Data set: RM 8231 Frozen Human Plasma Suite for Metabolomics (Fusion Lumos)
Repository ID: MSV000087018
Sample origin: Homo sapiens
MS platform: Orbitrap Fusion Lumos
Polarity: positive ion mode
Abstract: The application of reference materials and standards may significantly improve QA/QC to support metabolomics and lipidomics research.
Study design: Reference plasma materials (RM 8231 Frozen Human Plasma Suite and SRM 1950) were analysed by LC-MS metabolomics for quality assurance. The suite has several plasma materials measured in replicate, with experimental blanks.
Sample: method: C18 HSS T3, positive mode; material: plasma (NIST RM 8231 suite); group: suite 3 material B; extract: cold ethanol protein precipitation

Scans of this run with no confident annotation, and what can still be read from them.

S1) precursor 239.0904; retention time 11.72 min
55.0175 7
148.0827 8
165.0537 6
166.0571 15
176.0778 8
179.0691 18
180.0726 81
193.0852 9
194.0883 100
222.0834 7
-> The ion is C12H15O5+. This scan alone may not settle the call. Some main peaks are unassigned, so the spectrum may be mixed.

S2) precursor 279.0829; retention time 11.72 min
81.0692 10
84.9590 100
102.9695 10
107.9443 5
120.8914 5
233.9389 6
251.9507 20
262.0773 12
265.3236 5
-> The ion is C12H16NaO6+. This scan alone may not settle the call. Some main peaks are unassigned, so the spectrum may be mixed.

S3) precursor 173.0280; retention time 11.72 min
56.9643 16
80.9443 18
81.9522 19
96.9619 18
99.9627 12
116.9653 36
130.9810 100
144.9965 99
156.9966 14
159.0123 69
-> Reads as inorganic or metal-containing ion. This scan alone may not settle the call.
